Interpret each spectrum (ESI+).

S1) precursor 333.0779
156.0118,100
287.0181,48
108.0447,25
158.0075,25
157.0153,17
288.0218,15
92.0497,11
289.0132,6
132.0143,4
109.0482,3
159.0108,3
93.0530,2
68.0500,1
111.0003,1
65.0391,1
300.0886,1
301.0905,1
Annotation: Low-mass fragments fit 108.0447 C6H6NO+, 92.0497 C6H6N+. Retention time: 167 s.

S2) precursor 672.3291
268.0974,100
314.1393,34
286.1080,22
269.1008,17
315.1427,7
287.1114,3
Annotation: Formula candidates: C38H46N3O8+, score 0.12. Retention time: 279 s.

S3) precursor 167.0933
124.0874,100 <C6H10N3+ (loss of HNCO)>
125.0828,20 <C5H9N4+ (loss of C2H2O)>
125.0907,20
125.0714,19 <C6H9N2O+ (loss of CH2N2)>
84.9599,16
109.0764,14 <C6H9N2+ (loss of CH2N2O)>
120.0811,12
167.0934,9 <precursor>
149.0713,8
150.1032,7
149.0907,7
83.0607,6 <C4H7N2+ (loss of C3H4N2O)>
85.0764,5 <C4H9N2+ (loss of C3H2N2O)>
126.1030,5
122.0716,5 <C6H8N3+ (loss of CH3NO)>
111.0919,4
107.0497,4
59.0610,4
Annotation: Likely formula C7H10N4O ([M+H]+, ion C7H11N4O+). Retention time: 403 s.
Structure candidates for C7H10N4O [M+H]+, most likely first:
- N-(2-amino-6-methylpyrimidin-4-yl)acetamide, CC(=O)Nc1cc(C)nc(N)n1, p=6%
- CC(=O)Nc1nnc(C)c(C)n1 (in silico), p=5%
- none of these, p=89%

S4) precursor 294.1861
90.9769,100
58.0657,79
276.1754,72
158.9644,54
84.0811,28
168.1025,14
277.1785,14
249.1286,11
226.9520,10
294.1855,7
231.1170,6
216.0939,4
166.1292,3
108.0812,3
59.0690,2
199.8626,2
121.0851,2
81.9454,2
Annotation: Likely formula C20H23NO ([M+H]+, ion C20H24NO+). Some main peaks are unassigned, so the spectrum may be mixed. Retention time: 213 s.

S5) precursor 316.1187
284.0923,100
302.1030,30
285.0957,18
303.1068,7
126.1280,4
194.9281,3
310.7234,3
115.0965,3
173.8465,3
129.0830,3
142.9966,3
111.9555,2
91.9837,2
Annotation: Formula candidates: C17H18NO5+, score 0.87. If right, neutral C17H17NO5, [M+H]+. Assuming C17H18NO5+: main product ions: 302.1030 C16H16NO5+, 284.0923 C16H14NO4+. Mass differences fit CH4O to 284.0923. Retention time: 199 s.

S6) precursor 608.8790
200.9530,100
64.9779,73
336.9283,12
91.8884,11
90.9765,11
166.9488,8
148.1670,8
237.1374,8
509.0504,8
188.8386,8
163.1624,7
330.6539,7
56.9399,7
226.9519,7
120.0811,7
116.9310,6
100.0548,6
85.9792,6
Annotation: Likely inorganic or metal-containing ion. Retention time: 221 s.

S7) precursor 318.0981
300.0872,100 <C16H14NO5+ (loss of H2O)>
318.0980,56 <precursor>
301.0904,14
124.1247,5
147.9349,5
82.0012,5
108.0850,4
279.0617,4
182.0887,4
118.9502,4
75.9808,4
57.0807,4
Annotation: Best ion formula, uncertain: C16H16NO6+. Retention time: 173 s.

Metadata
MS platform: Q Exactive
Preparation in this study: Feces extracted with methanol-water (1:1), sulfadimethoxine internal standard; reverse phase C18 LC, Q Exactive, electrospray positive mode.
Sample metadata: run type: pooled QC; method: Q Exactive, C18 reverse phase, positive mode
Data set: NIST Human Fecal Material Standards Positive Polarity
